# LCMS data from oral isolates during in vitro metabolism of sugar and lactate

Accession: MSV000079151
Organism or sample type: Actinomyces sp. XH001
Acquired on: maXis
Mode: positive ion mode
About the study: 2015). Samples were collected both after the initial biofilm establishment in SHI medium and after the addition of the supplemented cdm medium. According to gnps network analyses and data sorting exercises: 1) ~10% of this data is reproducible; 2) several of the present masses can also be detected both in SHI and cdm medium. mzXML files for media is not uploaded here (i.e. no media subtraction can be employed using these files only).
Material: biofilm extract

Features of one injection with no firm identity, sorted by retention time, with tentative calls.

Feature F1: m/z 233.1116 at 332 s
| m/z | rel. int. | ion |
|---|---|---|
| 109.010 | 5 | C6H5S+ |
| 124.020 | 8 | C6H6NS+ |
| 126.020 | 4 |  |
| 134.004 | 3 |  |
| 139.053 | 3 |  |
| 151.032 | 100 | C7H7N2S+ loss of C6H10 |
| 152.033 | 12 |  |
| 153.030 | 6 |  |
| 185.104 | 4 |  |
| 189.988 | 3 |  |
| 203.125 | 4 |  |
| 209.994 | 3 |  |
| 230.973 | 4 |  |
| 233.110 | 76 | precursor |
ID: [M+H]+ of C13H16N2S; best candidate, uncertain: N-Cyclohexyl-1,3-benzothiazol-2-amine, c1ccc2sc(NC3CCCCC3)nc2c1. This scan alone may not settle the call.
Structure candidates for C13H16N2S [M+H]+, most likely first: N-Cyclohexyl-1,3-benzothiazol-2-amine, c1ccc2sc(NC3CCCCC3)nc2c1: 50%; none of these: 50%

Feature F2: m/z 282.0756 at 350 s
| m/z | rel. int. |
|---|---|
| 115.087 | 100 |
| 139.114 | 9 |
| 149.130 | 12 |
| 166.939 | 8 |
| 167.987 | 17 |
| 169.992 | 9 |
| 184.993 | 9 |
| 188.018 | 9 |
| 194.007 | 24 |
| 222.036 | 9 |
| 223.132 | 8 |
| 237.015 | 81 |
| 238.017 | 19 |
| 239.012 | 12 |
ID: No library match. No confident formula. Losses from the precursor: C2H7N to 237.015. Low-mass fragments fit 115.087 C5H11N2O+.

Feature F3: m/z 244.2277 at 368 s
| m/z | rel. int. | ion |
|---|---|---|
| 100.076 | 22 | C5H10NO+ |
| 104.071 | 7 | C4H10NO2+ |
| 177.980 | 8 |  |
| 180.982 | 8 |  |
| 189.133 | 10 |  |
| 198.988 | 8 |  |
| 201.195 | 8 |  |
| 209.165 | 8 |  |
| 223.049 | 7 |  |
| 226.174 | 13 |  |
| 226.215 | 100 | C14H28NO+ loss of H2O |
| 227.218 | 22 |  |
| 237.007 | 8 |  |
| 244.224 | 77 | precursor |
ID: Ion C14H30NO2+, likely [M+H]+ of C14H29NO2; structure open.

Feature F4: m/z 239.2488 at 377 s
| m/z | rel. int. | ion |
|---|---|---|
| 101.106 | 22 | C5H13N2+ |
| 130.153 | 6 |  |
| 137.964 | 8 |  |
| 139.020 | 7 |  |
| 157.168 | 60 | C9H21N2+ loss of C6H10 |
| 158.174 | 8 |  |
| 166.977 | 9 |  |
| 168.994 | 8 |  |
| 174.093 | 7 |  |
| 186.102 | 9 |  |
| 201.164 | 5 |  |
| 202.997 | 6 |  |
| 237.145 | 7 |  |
| 239.248 | 100 | precursor |
ID: Ion C15H31N2+, likely [M+H]+ of C15H30N2; structure open. This scan alone may not settle the call.
Structure candidates for C15H30N2 [M+H]+, most likely first: CCCCN(C=NC1CCCCC1)CCCC (in silico): 16%; none of these: 84%

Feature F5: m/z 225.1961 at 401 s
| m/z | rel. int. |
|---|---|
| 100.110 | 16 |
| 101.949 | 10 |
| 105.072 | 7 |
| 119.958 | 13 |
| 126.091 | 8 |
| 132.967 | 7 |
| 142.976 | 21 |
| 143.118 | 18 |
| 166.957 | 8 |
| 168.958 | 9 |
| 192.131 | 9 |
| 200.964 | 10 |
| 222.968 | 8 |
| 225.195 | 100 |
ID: Ion formula probably C13H25N2O+.

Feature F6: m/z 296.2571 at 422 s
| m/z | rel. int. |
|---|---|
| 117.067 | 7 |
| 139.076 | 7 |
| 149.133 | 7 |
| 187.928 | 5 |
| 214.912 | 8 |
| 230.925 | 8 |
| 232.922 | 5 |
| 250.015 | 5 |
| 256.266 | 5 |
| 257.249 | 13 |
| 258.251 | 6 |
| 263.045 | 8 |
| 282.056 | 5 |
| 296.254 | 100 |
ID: Ion formula probably C16H35NNaO2+. Another ion of the same compound would help confirm this.

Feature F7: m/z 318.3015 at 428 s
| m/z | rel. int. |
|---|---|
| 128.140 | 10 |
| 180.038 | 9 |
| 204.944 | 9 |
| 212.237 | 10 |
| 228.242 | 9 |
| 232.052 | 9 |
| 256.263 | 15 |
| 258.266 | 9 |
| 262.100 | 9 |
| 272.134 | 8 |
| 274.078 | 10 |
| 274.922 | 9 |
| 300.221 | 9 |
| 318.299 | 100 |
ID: Ion formula probably C18H40NO3+.

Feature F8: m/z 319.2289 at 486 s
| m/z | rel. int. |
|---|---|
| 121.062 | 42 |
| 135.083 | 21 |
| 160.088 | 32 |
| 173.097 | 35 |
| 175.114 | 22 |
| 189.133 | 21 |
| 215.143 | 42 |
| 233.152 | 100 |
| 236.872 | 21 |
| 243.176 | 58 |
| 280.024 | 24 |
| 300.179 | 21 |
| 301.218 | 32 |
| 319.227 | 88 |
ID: Composition C20H31O3+; not identified further.

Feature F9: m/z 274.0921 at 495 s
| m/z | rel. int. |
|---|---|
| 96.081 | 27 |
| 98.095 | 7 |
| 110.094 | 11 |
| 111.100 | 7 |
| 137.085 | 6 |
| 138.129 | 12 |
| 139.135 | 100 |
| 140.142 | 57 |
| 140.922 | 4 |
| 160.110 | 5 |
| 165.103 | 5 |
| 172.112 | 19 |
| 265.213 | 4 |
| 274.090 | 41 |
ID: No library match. No confident formula. Low-mass fragments fit 98.095 C6H12N+.

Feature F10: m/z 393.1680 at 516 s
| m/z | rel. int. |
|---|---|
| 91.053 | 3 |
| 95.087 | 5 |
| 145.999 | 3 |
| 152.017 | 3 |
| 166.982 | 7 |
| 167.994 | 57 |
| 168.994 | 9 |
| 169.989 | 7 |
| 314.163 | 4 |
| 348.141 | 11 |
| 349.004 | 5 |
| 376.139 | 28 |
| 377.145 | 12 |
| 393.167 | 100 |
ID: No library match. No confident formula. Losses from the precursor: NH3 to 376.139, CH3NO to 348.141. Low-mass fragments fit 95.087 C7H11+.

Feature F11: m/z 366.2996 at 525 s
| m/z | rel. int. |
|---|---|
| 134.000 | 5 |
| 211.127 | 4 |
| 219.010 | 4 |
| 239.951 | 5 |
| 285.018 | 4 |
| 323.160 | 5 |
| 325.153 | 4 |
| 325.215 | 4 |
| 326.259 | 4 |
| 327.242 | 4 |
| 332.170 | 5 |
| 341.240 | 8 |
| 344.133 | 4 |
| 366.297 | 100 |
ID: Composition C20H41NNaO3+; not identified further. Another ion of the same compound would help confirm this.

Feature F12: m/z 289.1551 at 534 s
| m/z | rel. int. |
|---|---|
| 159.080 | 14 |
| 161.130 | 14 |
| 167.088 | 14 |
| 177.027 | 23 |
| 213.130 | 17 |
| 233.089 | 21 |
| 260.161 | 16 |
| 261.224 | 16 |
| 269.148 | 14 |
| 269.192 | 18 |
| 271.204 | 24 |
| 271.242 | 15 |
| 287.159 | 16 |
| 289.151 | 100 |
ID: Ion formula probably C12H27NaO4P+. This scan alone may not settle the call. Some main peaks are unassigned, so the spectrum may be mixed.

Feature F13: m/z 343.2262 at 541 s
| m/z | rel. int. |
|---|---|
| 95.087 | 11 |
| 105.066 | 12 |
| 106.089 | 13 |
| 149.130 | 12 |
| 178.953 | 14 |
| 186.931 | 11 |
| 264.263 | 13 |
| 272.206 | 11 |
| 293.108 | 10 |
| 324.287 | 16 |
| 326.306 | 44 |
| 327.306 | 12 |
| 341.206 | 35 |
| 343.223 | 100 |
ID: Ion formula probably C20H32NaO3+. Another ion of the same compound would help confirm this.

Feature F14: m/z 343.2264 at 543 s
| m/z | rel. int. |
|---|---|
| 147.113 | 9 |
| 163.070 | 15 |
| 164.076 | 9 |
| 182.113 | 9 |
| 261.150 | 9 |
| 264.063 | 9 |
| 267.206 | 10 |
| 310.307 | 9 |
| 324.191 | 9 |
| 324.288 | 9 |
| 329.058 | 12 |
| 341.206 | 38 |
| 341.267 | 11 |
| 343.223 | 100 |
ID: Ion formula probably C20H32NaO3+. This scan alone may not settle the call.

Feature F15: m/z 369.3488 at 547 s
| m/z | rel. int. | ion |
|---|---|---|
| 248.902 | 4 |  |
| 282.279 | 100 | C18H36NO+ loss of C4H9NO |
| 283.283 | 18 |  |
| 283.327 | 4 |  |
| 284.283 | 8 |  |
| 287.277 | 4 |  |
| 288.979 | 4 |  |
| 296.947 | 4 |  |
| 329.211 | 5 |  |
| 335.931 | 4 |  |
| 340.006 | 4 |  |
| 344.147 | 4 |  |
| 350.303 | 6 |  |
| 369.346 | 93 | precursor |
ID: Ion C22H45N2O2+, likely [M+H]+ of C22H44N2O2; structure open.

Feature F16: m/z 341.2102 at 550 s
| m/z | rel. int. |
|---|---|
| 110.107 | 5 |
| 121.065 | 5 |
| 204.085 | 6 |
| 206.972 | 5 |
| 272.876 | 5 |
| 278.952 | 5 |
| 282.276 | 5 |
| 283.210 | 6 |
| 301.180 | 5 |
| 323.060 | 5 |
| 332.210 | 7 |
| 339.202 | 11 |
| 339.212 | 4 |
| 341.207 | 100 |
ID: Ion formula probably C22H29O3+. This scan alone may not settle the call.

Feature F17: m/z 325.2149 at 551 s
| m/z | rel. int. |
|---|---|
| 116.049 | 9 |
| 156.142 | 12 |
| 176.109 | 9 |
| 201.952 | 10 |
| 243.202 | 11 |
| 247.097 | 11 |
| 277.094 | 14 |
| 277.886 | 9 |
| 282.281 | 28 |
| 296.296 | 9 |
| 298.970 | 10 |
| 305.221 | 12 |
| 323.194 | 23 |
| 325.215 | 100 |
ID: Ion formula probably C20H30NaO2+. Another ion of the same compound would help confirm this. Some main peaks are unassigned, so the spectrum may be mixed.

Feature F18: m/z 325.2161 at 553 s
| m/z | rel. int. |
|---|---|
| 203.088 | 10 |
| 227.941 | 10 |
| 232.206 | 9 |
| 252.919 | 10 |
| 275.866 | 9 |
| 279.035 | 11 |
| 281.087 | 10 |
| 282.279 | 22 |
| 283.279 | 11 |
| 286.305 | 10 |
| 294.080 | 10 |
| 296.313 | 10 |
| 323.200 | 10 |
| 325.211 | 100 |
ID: Ion formula probably C20H30NaO2+. Another ion of the same compound would help confirm this.

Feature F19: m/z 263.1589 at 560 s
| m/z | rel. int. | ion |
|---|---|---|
| 124.022 | 3 | C6H6NS+ |
| 136.020 | 3 |  |
| 150.023 | 3 |  |
| 151.033 | 48 | C7H7N2S+ |
| 152.034 | 4 |  |
| 153.029 | 3 |  |
| 163.033 | 8 | C8H7N2S+ |
| 176.056 | 2 |  |
| 205.077 | 3 | C11H13N2S+ loss of C4H10 |
| 207.095 | 29 | C11H15N2S+ loss of C4H8 |
| 208.097 | 4 |  |
| 209.992 | 2 |  |
| 261.132 | 3 |  |
| 263.158 | 100 | precursor |
ID: Ion C15H23N2S+, likely [M+H]+ of C15H22N2S; structure open. Class: Benzothiazoles.
Structure candidates for C15H22N2S [M+H]+, most likely first: N,N-dibutyl-1,3-benzothiazol-2-amine, CCCCN(CCCC)c1nc2ccccc2s1: 51%; N,N-bis(2-methylpropyl)-1,3-benzothiazol-2-amine, CC(C)CN(CC(C)C)c1nc2ccccc2s1: 4%; none of these: 45%

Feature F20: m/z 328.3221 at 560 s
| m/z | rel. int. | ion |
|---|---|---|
| 100.075 | 10 | C5H10NO+ |
| 104.071 | 5 | C4H10NO2+ |
| 193.942 | 5 |  |
| 215.055 | 4 |  |
| 220.982 | 4 |  |
| 283.275 | 7 |  |
| 285.276 | 5 | C18H37O2+ loss of C2H5N |
| 294.227 | 4 |  |
| 310.003 | 5 |  |
| 310.310 | 100 | C20H40NO+ loss of H2O |
| 310.369 | 5 |  |
| 311.312 | 32 |  |
| 312.318 | 5 |  |
| 328.320 | 53 | precursor |
ID: Ion C20H42NO2+, likely [M+H]+ of C20H41NO2; structure open.

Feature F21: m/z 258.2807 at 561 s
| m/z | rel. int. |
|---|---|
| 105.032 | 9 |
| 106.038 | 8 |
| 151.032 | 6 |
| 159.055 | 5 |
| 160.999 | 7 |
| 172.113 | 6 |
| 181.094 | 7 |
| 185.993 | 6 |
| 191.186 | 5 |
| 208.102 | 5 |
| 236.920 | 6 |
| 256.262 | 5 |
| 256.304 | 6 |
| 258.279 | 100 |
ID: Ion formula probably C16H36NO+. This scan alone may not settle the call.

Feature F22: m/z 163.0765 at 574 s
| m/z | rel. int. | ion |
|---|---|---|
| 101.950 | 8 |  |
| 105.033 | 100 | C7H5O+ loss of C3H6O |
| 106.035 | 13 |  |
| 107.039 | 16 |  |
| 118.071 | 8 |  |
| 122.017 | 9 |  |
| 131.044 | 7 |  |
| 135.041 | 6 |  |
| 135.098 | 12 |  |
| 146.028 | 8 |  |
| 146.083 | 12 |  |
| 149.119 | 7 |  |
| 161.100 | 8 |  |
| 163.077 | 81 | precursor |
ID: Ion C10H11O2+, likely [M+H]+ of C10H10O2; structure open. This scan alone may not settle the call.
Structure candidates for C10H10O2 [M+H]+, most likely first: Benzoylacetone, CC(=O)CC(=O)c1ccccc1: 34%; Allyl benzoate, C=CCOC(=O)c1ccccc1: 3%; none of these: 63%

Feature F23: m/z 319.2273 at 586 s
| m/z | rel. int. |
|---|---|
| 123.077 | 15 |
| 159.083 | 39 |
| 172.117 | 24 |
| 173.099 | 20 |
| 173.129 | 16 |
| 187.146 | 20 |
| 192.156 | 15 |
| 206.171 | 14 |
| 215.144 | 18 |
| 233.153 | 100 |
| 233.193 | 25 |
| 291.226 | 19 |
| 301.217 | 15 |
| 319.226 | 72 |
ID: Composition C20H31O3+; not identified further.

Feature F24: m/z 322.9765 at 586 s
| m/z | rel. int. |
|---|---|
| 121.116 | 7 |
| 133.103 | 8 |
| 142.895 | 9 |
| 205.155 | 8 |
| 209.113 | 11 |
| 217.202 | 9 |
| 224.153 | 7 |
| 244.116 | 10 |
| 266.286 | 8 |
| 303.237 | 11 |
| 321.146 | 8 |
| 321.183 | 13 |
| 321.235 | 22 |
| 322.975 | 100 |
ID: Ion formula probably C14H8N2NaS3+. Another ion of the same compound would help confirm this.

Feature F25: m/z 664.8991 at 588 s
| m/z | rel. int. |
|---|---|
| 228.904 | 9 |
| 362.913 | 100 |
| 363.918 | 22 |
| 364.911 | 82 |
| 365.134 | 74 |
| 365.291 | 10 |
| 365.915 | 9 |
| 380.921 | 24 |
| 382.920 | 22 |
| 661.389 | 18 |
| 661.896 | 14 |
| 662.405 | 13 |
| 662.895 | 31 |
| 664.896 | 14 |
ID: Reads as inorganic or metal-containing ion.

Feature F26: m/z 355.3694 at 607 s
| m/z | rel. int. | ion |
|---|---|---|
| 102.093 | 8 |  |
| 106.088 | 15 |  |
| 135.009 | 9 |  |
| 146.912 | 7 |  |
| 199.061 | 7 |  |
| 231.104 | 10 |  |
| 276.075 | 8 |  |
| 308.854 | 8 |  |
| 310.310 | 100 | C20H40NO+ loss of C2H7N |
| 311.315 | 30 |  |
| 314.331 | 8 |  |
| 338.127 | 8 |  |
| 340.354 | 9 |  |
| 355.365 | 75 | precursor |
ID: Ion formula probably C22H47N2O+.
Structure candidates for C22H46N2O [M+H]+, most likely first: N-[2-(dimethylamino)ethyl]octadecanamide, CCCCCCCCCCCCCCCCCC(=O)NCCN(C)C: 38%; none of these: 62%

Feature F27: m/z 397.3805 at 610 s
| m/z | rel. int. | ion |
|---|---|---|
| 121.067 | 5 |  |
| 133.081 | 5 |  |
| 156.139 | 5 | C9H18NO+ |
| 218.142 | 7 |  |
| 222.912 | 6 |  |
| 271.158 | 23 |  |
| 272.154 | 9 |  |
| 310.309 | 71 | C20H40NO+ loss of C4H9NO |
| 311.314 | 30 |  |
| 336.306 | 6 |  |
| 356.154 | 5 |  |
| 357.996 | 6 |  |
| 389.661 | 6 |  |
| 397.377 | 100 | precursor |
ID: Ion C24H49N2O2+, likely [M+H]+ of C24H48N2O2; structure open. This scan alone may not settle the call.

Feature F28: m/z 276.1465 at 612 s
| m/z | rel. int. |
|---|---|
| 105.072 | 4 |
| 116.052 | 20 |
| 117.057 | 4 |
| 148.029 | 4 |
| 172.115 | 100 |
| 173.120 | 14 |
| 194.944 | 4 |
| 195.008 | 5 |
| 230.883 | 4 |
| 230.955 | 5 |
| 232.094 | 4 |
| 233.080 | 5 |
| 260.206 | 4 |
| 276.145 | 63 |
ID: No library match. Formula candidates: C13H26NOS2+ 0.14.

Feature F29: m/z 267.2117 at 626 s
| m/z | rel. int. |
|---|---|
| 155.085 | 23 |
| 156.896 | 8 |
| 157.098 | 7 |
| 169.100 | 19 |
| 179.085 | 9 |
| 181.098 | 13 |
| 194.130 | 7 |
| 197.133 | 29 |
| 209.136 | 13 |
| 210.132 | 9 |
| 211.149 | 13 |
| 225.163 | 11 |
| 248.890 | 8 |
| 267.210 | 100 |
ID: Ion formula probably C20H27+.
